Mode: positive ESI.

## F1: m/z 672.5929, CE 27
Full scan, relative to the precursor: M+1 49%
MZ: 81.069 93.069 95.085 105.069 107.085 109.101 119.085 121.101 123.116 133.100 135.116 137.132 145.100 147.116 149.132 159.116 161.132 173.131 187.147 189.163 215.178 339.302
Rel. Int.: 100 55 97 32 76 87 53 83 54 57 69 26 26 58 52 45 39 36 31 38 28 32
ann: [C6H9+] [C7H9+] [C7H11+] [C8H9+] [C8H11+] [C8H13+] [C9H11+] [C9H13+] [C9H15+] [C10H13+] [C10H15+] [C10H17+] [C11H13+] [C11H15+] [C11H17+] [C12H15+] [C12H17+] [C13H17+] [C14H19+] [C14H21+] [C16H23+] [C25H39+]
Ion formula probably C43H78NO4+. RT = 797 s

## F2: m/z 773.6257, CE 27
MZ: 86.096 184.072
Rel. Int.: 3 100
Probably PC O-36:2, C44H86NO7P, as [M+H]+. The selected precursor is its M+1 isotope peak. The spectrum may be mixed. RT = 799 s

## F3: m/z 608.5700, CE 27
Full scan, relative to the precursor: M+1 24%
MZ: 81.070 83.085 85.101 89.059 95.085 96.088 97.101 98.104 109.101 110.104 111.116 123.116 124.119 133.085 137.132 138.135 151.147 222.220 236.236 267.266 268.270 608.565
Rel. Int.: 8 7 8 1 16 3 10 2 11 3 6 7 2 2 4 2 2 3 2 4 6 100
Ion formula probably C39H75O4+. RT = 807 s

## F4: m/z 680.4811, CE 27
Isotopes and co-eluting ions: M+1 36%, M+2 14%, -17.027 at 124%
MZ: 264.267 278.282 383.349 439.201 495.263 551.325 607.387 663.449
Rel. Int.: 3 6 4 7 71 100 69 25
ann: - [C19H36N+] - [C26H32O4P+] [C30H40O4P+] [C34H48O4P+] [C38H56O4P+ (C4H11N lost)] [C42H64O4P+ (NH3 lost)]
[M+NH4]+ of C42H63O4P; probably Tris(2,4-di-tert-butylphenyl)phosphate, CC(C)(C)c1ccc(OP(=O)(Oc2ccc(C(C)(C)C)cc2C(C)(C)C)Oc2ccc(C(C)(C)C)cc2C(C)(C)C)c(C(C)(C)C)c1 or a near isomer. RT = 809 s.
Candidates for C42H63O4P [M+NH4]+, with the chance of each: Tris(2,4-di-tert-butylphenyl)phosphate, CC(C)(C)c1ccc(OP(=O)(Oc2ccc(C(C)(C)C)cc2C(C)(C)C)Oc2ccc(C(C)(C)C)cc2C(C)(C)C)c(C(C)(C)C)c1: 35%; tris(3,5-ditert-butylphenyl) phosphate, CC(C)(C)c1cc(OP(=O)(Oc2cc(C(C)(C)C)cc(C(C)(C)C)c2)Oc2cc(C(C)(C)C)cc(C(C)(C)C)c2)cc(C(C)(C)C)c1: 4%; not listed: 61%

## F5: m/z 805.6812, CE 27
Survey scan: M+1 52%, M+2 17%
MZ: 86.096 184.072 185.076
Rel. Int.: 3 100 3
ann: - [C5H15NO4P+] -
Ion formula probably C45H94N2O7P+. RT = 809 s

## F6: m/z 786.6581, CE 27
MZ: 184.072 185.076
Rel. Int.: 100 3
Probably SM 40:2;O2, C45H89N2O6P, as [M+H]+. The selected precursor is its M+1 isotope peak. The spectrum may be mixed. RT = 818 s

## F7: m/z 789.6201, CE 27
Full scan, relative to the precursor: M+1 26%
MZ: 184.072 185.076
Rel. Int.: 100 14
[M+H]+ of PC 36:1, C44H86NO8P. The selected precursor is its M+1 isotope peak. RT = 819 s

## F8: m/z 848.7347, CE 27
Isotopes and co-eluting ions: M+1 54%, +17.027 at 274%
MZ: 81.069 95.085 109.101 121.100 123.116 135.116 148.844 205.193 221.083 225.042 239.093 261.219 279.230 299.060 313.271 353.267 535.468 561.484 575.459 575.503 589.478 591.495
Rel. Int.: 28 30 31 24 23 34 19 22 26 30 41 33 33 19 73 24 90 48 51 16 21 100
ann: [C6H9+] [C7H11+] [C8H13+] [C9H13+] [C9H15+] [C10H15+] - [C15H25+] [C15H11NO+•] - [C15H13NO2+•] [C18H29O+] [C18H31O2+] - [C19H37O3+] [C21H37O4+] [C34H63O4+] [C36H65O4+] - [C37H67O4+] [C37H65O5+] [C37H67O5+]
Ion formula probably C52H98NO7+. RT = 822 s

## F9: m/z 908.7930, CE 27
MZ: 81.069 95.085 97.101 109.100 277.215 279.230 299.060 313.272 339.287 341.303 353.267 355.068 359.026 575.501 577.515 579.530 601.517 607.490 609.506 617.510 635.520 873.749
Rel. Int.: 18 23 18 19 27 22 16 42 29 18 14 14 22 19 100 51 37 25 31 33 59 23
ann: [C6H9+] [C7H11+] [C7H13+] [C8H13+] [C18H29O2+] [C18H31O2+] - [C19H37O3+] [C21H39O3+] [C21H41O3+] [C21H37O4+] - - [C37H67O4+] [C37H69O4+] [C37H71O4+] - [C37H67O6+] [C37H69O6+] - [C39H71O6+] [C55H101O7+ (H2O + NH3 lost)]
Ion formula probably C55H106NO8+. The spectrum may be mixed. RT = 826 s

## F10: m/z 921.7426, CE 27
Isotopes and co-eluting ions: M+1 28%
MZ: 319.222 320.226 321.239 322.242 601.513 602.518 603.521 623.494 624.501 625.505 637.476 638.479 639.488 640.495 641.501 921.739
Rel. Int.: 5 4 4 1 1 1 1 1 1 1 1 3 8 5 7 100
Ion formula probably C57H100NaO7+. The selected precursor is its M+2 isotope peak. RT = 826 s

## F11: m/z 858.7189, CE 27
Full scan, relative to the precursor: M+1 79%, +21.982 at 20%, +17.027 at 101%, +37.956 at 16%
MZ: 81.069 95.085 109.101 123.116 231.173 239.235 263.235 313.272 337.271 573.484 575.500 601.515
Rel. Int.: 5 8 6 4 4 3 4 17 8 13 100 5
ann: [C6H9+] [C7H11+] [C8H13+] [C9H15+] - - - [C19H37O3+] [C21H37O3+] [C37H65O4+] [C37H67O4+] [C39H69O4+]
Ion formula probably C53H96NO7+. RT = 829 s

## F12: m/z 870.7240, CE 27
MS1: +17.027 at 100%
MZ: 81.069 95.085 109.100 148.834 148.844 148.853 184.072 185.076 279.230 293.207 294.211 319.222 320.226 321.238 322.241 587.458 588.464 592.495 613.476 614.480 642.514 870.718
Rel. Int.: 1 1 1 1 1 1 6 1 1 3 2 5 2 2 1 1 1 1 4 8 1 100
By mass alone: 109.100 C8H13+, 95.085 C7H11+, 81.069 C6H9+. RT = 833 s

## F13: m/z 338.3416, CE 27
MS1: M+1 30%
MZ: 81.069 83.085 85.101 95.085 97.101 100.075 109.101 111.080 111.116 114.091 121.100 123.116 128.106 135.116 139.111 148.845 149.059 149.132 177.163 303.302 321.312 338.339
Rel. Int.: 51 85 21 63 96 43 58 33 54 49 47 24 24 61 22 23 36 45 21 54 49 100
ann: [C6H9+] [C6H11+] [C6H13+] [C7H11+] [C7H13+] [C5H10NO+] [C8H13+] [C7H11O+] [C8H15+] [C6H12NO+] [C9H13+] [C9H15+] [C7H14NO+] [C10H15+] [C9H15O+] - - [C11H17+] [C13H21+] [C22H39+ (H2O + NH3 lost)] [C22H41O+ (NH3 lost)] [precursor]
C22H44NO+; most likely C22H43NO as [M+H]+. No structure assigned. Likely class: Fatty Acyls. RT = 835 s

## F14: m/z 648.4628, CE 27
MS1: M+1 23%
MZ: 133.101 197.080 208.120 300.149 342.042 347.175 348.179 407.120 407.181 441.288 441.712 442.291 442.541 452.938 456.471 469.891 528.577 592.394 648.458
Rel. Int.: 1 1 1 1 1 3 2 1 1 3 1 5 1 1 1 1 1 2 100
The ion is C42H64O3P+. The selected precursor is its M+1 isotope peak. RT = 836 s

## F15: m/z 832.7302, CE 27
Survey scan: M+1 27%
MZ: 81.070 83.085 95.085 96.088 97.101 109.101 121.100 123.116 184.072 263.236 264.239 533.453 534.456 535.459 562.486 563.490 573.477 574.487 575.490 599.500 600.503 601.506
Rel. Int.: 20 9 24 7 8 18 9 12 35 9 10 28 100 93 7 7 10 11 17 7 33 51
By mass alone: 123.116 C9H15+, 121.100 C9H13+, 109.101 C8H13+, 97.101 C7H13+, 95.085 C7H11+, 83.085 C6H11+, 81.070 C6H9+. RT = 850 s

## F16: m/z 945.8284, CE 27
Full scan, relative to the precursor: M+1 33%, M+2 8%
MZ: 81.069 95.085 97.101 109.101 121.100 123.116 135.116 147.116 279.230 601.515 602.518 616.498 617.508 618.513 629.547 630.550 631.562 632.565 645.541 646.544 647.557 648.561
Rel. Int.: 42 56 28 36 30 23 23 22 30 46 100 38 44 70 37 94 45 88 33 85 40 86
The ion is C59H110NO7+. Likely class: Glycerolipids. The selected precursor is its M+1 isotope peak. RT = 854 s

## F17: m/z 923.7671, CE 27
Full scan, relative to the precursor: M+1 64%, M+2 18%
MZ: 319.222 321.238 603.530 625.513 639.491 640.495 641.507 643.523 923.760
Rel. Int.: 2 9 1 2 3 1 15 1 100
ann: [C18H32NaO3+] [C18H34NaO3+] - - [C39H68NaO5+] - - - [precursor]
C57H104NaO7+; most likely C57H104O7 as [M+Na]+. No structure assigned. RT = 855 s

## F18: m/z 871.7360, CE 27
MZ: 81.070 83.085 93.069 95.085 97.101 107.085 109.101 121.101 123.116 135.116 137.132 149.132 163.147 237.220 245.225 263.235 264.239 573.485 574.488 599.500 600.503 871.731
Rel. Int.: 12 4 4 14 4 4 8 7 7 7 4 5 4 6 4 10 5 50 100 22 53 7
By mass alone: 135.116 C10H15+, 123.116 C9H15+, 121.101 C9H13+, 109.101 C8H13+, 95.085 C7H11+, 81.070 C6H9+. The spectrum may be mixed. RT = 856 s

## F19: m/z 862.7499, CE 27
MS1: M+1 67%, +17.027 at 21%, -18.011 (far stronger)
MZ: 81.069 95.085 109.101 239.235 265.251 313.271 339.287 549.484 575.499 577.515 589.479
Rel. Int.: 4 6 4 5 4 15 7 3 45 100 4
ann: - [C7H11+] [C8H13+] [C16H31O+] - [C19H37O3+] [C21H39O3+] - [C37H67O4+] [C37H69O4+] -
C53H100NO7+; most likely C53H96O7 as [M+NH4]+. No structure assigned. Likely class: Glycerolipids. RT = 859 s

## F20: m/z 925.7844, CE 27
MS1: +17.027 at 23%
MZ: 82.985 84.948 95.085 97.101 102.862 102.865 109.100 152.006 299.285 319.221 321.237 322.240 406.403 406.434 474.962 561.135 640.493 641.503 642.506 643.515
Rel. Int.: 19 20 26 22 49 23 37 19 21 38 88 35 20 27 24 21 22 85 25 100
The ion is C57H106NaO7+. This ion alone may not settle the call. RT = 864 s

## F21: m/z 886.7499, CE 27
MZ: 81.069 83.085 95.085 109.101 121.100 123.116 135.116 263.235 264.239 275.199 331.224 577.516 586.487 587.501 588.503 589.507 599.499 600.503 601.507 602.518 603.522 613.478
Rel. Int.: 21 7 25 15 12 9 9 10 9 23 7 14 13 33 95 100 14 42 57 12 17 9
ann: [C6H9+] [C6H11+] [C7H11+] [C8H13+] [C9H13+] [C9H15+] [C10H15+] [C18H31O+] - [C18H27O2+] [C21H31O3+] [C37H69O4+] - [C38H67O4+] - [C37H67NO4+•] [C39H67O4+] - - - [C38H69NO4+•] [C39H65O5+]
The ion is C55H100NO7+. A better scan would help confirm this. The spectrum may be mixed. RT = 867 s

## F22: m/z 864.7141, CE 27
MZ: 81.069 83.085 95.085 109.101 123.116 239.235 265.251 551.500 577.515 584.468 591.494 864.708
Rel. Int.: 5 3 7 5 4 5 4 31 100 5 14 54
Ion formula probably C54H96NaO6+. The spectrum may be mixed. RT = 871 s

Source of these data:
Organism or sample type: Helicoverpa armigera
Instrument: Thermo Fusion Tribrid Orbitrap
This injection: medium: artificial diet; material: whole larvae; treatment: artificial diet with rCanPI-7 protease inhibitor; method: positive mode; time: late response (48 h); chromatography: Reversed phase; ACQUITY UPLC HSS T3 (100 x 2.1mm,1.8um)
Data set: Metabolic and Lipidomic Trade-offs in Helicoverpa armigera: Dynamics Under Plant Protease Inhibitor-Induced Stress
